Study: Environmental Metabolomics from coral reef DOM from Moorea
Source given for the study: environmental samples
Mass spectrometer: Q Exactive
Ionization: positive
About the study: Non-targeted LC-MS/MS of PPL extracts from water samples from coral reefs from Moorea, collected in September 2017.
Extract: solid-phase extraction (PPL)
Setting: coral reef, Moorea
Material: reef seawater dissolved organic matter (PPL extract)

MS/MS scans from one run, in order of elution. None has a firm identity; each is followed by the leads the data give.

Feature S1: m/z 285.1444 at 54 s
79.055 5, 83.049 8 (C5H7O+), 84.044 5, 91.054 5, 97.029 34 (C5H5O2+), 109.065 6, 110.060 5, 110.071 6, 111.044 12 (C6H7O2+), 123.080 5, 124.075 6, 128.071 6, 138.055 15 (C7H8NO2+), 138.092 8 (C8H12NO+), 151.075 7 (C9H11O2+), 178.086 16 (C10H12NO2+), 195.113 15 (C10H15N2O2+ (C3H6O3 lost)), 197.092 120 (C9H13N2O3+ (C4H8O2 lost)), 214.079 5, 224.093 5, 224.116 51 (C11H16N2O3+•), 225.124 66 (C11H17N2O3+ from *N=C1CC(O)(CO)CC(NC=CC)=C1OC), 226.131 37 (C11H18N2O3+•), 239.103 90 (C11H15N2O4+ (C2H6O lost)), 239.139 77 (C12H19N2O3+ (CH2O2 lost)), 241.191 7, 249.124 6 (C13H17N2O3+ (2 H2O lost)), 252.111 92 (C12H16N2O4+•), 253.117 20, 267.098 7, 267.134 17 (C13H19N2O4+ (H2O lost)), 270.121 148 (C12H18N2O5+•), 285.144 999 (C13H21N2O5+ precursor)
Annotation: Likely Palythene, CC=CNC1=C(OC)C(=NCC(=O)O)CC(O)(CO)C1 (C13H20N2O5, [M+H]+).
Structure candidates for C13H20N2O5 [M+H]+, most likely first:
- Palythene, CC=CNC1=C(OC)C(=NCC(=O)O)CC(O)(CO)C1, p=0.75
- not listed, p=0.25

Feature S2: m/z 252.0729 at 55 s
99.008 8, 119.035 7, 121.051 9, 127.039 48 (C6H7O3+), 135.067 10, 136.062 357 (C5H6N5+ protonated adenine), 139.039 6, 148.062 38 (C6H6N5+), 160.062 9, 162.078 547 (C7H8N5+ (C2H2O4 lost)), 176.107 6, 177.115 12, 185.045 7, 188.057 176 (C8H6N5O+ (CH2O2 + H2O lost)), 192.052 299 (C7H6N5O2+ from *C(Nc1ncnc2[nH]cnc12)C(=O)O), 199.060 11, 206.067 172 (C8H8N5O2+ (CH2O2 lost)), 206.118 6, 216.052 15, 234.062 179 (C9H8N5O3+ (H2O lost)), 234.112 27, 252.073 999 (C9H10N5O4+ precursor)
Annotation: Likely 2-(9H-purin-6-ylamino)butanedioic acid, O=C(O)CC(Nc1ncnc2[nH]cnc12)C(=O)O (C9H9N5O4, [M+H]+). Class: Carboxylic acids and derivatives.
Structure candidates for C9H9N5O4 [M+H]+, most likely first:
- 2-(9H-purin-6-ylamino)butanedioic acid, O=C(O)CC(Nc1ncnc2[nH]cnc12)C(=O)O, p=0.71
- not listed, p=0.29

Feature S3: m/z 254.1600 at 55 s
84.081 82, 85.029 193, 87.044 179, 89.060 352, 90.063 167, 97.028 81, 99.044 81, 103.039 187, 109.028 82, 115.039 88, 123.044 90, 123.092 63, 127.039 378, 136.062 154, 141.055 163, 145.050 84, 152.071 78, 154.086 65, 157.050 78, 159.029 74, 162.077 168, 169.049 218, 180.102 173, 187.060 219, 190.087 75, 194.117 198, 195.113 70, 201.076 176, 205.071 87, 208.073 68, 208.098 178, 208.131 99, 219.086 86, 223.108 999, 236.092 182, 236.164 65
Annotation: Ion formula probably C10H24NO6+. The call may need more than this one scan.

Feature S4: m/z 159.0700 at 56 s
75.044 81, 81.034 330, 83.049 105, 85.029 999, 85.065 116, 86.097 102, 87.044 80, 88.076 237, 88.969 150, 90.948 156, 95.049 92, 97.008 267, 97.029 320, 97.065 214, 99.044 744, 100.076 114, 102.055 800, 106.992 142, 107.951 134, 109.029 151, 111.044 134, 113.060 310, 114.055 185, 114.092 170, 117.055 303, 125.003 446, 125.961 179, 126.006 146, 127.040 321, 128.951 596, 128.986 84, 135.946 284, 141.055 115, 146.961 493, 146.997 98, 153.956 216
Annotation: Likely inorganic or metal-containing ion. A better scan would help confirm this.

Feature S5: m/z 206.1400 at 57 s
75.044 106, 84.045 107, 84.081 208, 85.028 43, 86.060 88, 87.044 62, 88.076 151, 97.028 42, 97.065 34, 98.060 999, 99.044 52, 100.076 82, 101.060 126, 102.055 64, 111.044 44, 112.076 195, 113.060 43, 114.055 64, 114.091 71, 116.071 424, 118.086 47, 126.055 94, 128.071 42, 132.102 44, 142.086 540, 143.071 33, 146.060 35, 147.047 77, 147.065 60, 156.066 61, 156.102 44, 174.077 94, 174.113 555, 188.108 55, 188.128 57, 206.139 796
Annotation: Small ions: 174.113 C8H16NO3+, 116.071 C5H10NO2+, 114.091 C6H12NO+, 102.055 C4H8NO2+, 101.060 C5H9O2+, 100.076 C5H10NO+, 88.076 C4H10NO+, 87.044 C4H7O2+, 86.060 C4H8NO+, 84.081 C5H10N+, 75.044 C3H7O2+. Often a marker: 84.081 (lysine or pipecolate immonium); isomers are possible. No formula scored well. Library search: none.

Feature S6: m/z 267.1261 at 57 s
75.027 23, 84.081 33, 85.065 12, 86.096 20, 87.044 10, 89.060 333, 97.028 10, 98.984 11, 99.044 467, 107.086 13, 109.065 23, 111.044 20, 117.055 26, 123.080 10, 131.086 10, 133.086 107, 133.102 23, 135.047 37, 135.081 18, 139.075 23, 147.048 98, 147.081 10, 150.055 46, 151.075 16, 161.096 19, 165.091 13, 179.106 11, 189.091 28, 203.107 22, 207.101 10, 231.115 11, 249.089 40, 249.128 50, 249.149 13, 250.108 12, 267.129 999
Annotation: Small ions: 133.086 C6H13O3+, 117.055 C5H9O3+, 89.060 C4H9O2+, 84.081 C5H10N+. Often a marker: 133.086 (polyethylene glycol unit), 89.060 (polyethylene glycol unit); isomers are possible. Formula candidates: C11H23O5S+ (score 0.28, explains 69%). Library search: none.

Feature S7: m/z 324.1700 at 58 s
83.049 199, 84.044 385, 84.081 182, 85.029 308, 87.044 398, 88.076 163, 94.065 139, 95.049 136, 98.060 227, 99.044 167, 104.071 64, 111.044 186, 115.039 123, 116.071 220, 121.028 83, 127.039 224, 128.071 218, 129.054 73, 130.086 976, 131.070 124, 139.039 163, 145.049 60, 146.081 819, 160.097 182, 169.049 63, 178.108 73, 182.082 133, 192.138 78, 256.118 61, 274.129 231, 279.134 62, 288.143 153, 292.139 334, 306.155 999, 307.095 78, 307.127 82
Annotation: Small ions: 160.097 C7H14NO3+, 146.081 C6H12NO3+, 131.070 C6H11O3+, 130.086 C6H12NO2+, 129.054 C6H9O3+, 128.071 C6H10NO2+, 116.071 C5H10NO2+, 115.039 C5H7O3+, 111.044 C6H7O2+, 104.071 C4H10NO2+, 99.044 C5H7O2+, 98.060 C5H8NO+, 95.049 C6H7O+, 94.065 C6H8N+, 88.076 C4H10NO+, 87.044 C4H7O2+, 85.029 C4H5O2+, 84.081 C5H10N+, 84.044 C4H6NO+, 83.049 C5H7O+. Often a marker: 84.081 (lysine or pipecolate immonium), 84.044 (glutamate or glutamine fragment); isomers are possible. No formula scored well. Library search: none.

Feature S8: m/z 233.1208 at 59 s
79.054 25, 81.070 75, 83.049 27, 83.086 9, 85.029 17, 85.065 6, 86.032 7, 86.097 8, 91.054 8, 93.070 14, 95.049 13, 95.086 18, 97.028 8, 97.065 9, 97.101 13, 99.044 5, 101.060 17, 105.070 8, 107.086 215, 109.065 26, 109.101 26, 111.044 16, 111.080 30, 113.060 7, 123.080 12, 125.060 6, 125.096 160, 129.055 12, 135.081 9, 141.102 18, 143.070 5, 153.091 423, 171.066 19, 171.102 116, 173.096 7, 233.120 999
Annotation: Formula candidates: C11H21O3S+ (score 0.81, explains 94%). Under C11H21O3S+: assigned ions: 171.102 C9H15O3+, 153.091 C9H13O2+, 125.096 C8H13O+, 111.080 C7H11O+, 109.101 C8H13+, 109.065 C7H9O+, 107.086 C8H11+, 101.060 C5H9O2+, 95.086 C7H11+, 83.049 C5H7O+, 81.070 C6H9+, 79.054 C6H7+. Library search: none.

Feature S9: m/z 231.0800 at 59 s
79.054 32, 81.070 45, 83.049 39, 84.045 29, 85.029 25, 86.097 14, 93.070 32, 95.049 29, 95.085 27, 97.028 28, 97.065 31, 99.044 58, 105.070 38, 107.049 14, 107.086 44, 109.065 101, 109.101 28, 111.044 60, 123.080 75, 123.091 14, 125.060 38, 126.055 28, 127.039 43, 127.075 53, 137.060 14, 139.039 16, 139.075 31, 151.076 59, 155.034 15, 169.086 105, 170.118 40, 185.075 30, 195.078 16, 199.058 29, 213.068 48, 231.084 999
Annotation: Precursor loses CH2O2 to 185.075. Formula candidates: C9H15N2O3S+ (score 0.85, explains 90%). If right, neutral C9H14N2O3S, [M+H]+. Under C9H15N2O3S+: main product ions: 185.075 C8H13N2OS+, 169.086 C9H13O3+, 151.076 C9H11O2+, 139.075 C8H11O2+, 139.039 C7H7O3+, 137.060 C8H9O2+, 127.075 C7H11O2+, 127.039 C6H7O3+, 126.055 C6H8NO2+, 125.060 C7H9O2+, 123.080 C8H11O+, 111.044 C6H7O2+, 109.101 C8H13+, 109.065 C7H9O+, 107.086 C8H11+, 107.049 C7H7O+, 105.070 C8H9+, 99.044 C5H7O2+, 97.065 C6H9O+, 97.028 C5H5O2+, 95.085 C7H11+, 95.049 C6H7O+, 93.070 C7H9+, 86.097 C5H12N+, 85.029 C4H5O2+, 84.045 C4H6NO+, 83.049 C5H7O+, 81.070 C6H9+, 79.054 C6H7+. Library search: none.

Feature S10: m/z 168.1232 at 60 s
84.960 48, 89.060 999 (C4H9O2+ from *CCOCCO), 98.060 10, 102.970 15, 107.050 17, 107.070 64 (C4H11O3+ from *OCCOCCO), 126.055 57, 133.086 112 (C6H13O3+ (H2O + NH3 lost)), 136.084 11, 140.071 18, 150.055 23, 150.091 19, 151.097 468 (C6H15O4+ (NH3 lost))
Annotation: Likely Triethylene glycol, OCCOCCOCCO (C6H14O4, [M+NH4]+). Class: Organooxygen compounds.
Structure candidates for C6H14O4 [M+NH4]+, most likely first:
- Triethylene glycol, OCCOCCOCCO, p=0.81
- not listed, p=0.19

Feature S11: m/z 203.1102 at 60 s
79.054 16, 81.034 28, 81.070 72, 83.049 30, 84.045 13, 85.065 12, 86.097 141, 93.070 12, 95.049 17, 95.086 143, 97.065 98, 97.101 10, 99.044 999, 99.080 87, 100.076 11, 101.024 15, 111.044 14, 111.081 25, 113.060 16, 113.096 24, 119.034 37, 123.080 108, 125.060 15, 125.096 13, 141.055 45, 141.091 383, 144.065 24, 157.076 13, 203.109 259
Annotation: Small ions: 141.091 C8H13O2+, 99.080 C6H11O+, 99.044 C5H7O2+, 97.065 C6H9O+, 95.086 C7H11+, 81.070 C6H9+. No formula scored well. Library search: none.

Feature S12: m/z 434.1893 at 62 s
84.081 21 (C5H10N+), 110.097 15 (C7H12N+), 112.040 27 (C5H6NO2+), 112.112 30 (C7H14N+), 127.087 92 (C6H11N2O+), 129.139 7, 151.087 23 (C8H11N2O+), 153.102 7, 159.059 17 (C6H11N2OS+), 169.097 224 (C8H13N2O2+), 183.113 27 (C9H15N2O2+), 198.160 16 (C10H20N3O+), 200.085 8, 201.069 151, 215.086 15, 222.161 16 (C12H20N3O+), 235.057 41, 239.187 15 (C12H23N4O+), 240.170 30 (C12H22N3O2+), 252.084 15, 257.197 34 (C12H25N4O2+), 266.100 18 (C9H20N3O2S2+), 267.182 7, 272.142 34 (C12H22N3O2S+), 289.170 7, 304.115 28 (C12H22N3O2S2+), 306.130 56 (C12H24N3O2S2+), 323.157 105 (C12H27N4O2S2+), 335.076 13, 347.160 12, 374.168 28 (C15H28N5O2S2+ (C2H4O2 lost)), 375.151 24 (C15H27N4O3S2+ (C2H5NO lost)), 392.180 44 (C15H30N5O3S2+ (C2H2O lost)), 416.180 77 (C17H30N5O3S2+ (H2O lost)), 417.161 19, 434.189 999 (C17H32N5O4S2+ precursor)
Annotation: Ion C17H32N5O4S2+, likely [M+H]+ of C17H31N5O4S2; structure open.

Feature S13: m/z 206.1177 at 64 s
75.044 7 (C3H7O2+), 83.049 13 (C5H7O+), 84.045 7 (C4H6NO+), 84.081 12 (C5H10N+), 85.028 10 (C4H5O2+), 86.060 21 (C4H8NO+), 88.076 17 (C4H10NO+), 97.065 18 (C6H9O+), 98.060 46 (C5H8NO+), 99.044 42 (C5H7O2+), 100.076 9 (C5H10NO+), 102.055 15 (C4H8NO2+), 110.060 12 (C6H8NO+ (C6H8O lost)), 111.044 13 (C6H7O2+ (C6H9N lost)), 112.076 18 (C6H10NO+ (C6H6O lost)), 114.055 12 (C5H8NO2+ (C7H8 lost)), 114.092 9 (C6H12NO+ (C6H4O lost)), 116.053 12, 116.071 8 (C5H10NO2+ (C7H6 lost)), 118.086 59 (C5H12NO2+ (C7H4 lost)), 128.071 7 (C6H10NO2+ (C6H6 lost)), 132.102 12, 142.087 18 (C7H12NO2+ (C5H4 lost)), 146.060 13 (C9H8NO+ (C3H8O lost)), 146.082 8, 146.097 10 (C10H12N+ (C2H4O2 lost)), 147.048 125, 156.066 14, 156.102 10 (C8H14NO2+ (C4H2 lost)), 160.112 25 (C11H14N+ (CH2O2 lost)), 174.077 7, 174.113 53, 183.007 35, 184.986 11, 188.107 36 (C12H14NO+ (H2O lost)), 206.118 999 (C12H16NO2+ precursor)
Annotation: The ion is C12H16NO2+.

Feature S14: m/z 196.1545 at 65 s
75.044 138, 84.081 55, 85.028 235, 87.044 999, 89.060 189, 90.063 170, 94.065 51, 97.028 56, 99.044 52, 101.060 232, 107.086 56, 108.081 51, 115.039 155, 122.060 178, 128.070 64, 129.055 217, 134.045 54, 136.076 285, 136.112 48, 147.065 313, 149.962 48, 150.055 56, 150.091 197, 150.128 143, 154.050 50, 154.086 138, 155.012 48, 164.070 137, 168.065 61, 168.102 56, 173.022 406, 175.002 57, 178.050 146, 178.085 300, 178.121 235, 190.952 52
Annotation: Ion formula probably C8H22NO4+.

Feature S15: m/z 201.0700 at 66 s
81.070 9 (C6H9+), 83.049 10 (C5H7O+), 93.070 23 (C7H9+), 95.049 13 (C6H7O+), 95.086 20 (C7H11+), 97.065 10 (C6H9O+), 99.044 10 (C5H7O2+), 109.065 9 (C7H9O+ (CH4N2OS lost)), 111.044 29 (C6H7O2+ (C2H6N2S lost)), 111.080 27 (C7H11O+ (CH2N2OS lost)), 114.055 15 (C5H8NO2+ (C3H5NS lost)), 114.091 7 (C6H12NO+ (C2HNOS lost)), 123.080 10 (C8H11O+ (H2N2OS lost)), 127.016 50, 127.050 8 (C5H7N2O2+ (C3H6S lost)), 129.055 9, 139.076 64 (C8H11O2+ (H2N2S lost)), 141.048 11 (C6H9N2S+ (C2H4O2 lost)), 142.057 34, 151.076 8, 155.975 9, 168.035 101 (C7H8N2OS+•), 186.046 113 (C7H10N2O2S+•), 201.070 999 (C8H13N2O2S+ precursor)
Annotation: Ion C8H13N2O2S+, likely [M+H]+ of C8H12N2O2S; structure open.

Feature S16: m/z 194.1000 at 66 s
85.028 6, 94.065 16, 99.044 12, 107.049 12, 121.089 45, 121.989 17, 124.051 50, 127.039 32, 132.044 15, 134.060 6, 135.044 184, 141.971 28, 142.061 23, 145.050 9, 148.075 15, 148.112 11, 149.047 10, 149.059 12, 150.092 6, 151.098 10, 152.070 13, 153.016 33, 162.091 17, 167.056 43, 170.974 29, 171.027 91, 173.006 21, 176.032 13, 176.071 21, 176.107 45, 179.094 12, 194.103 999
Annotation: Small ions: 148.112 C10H14N+, 94.065 C6H8N+. No formula scored well. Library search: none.
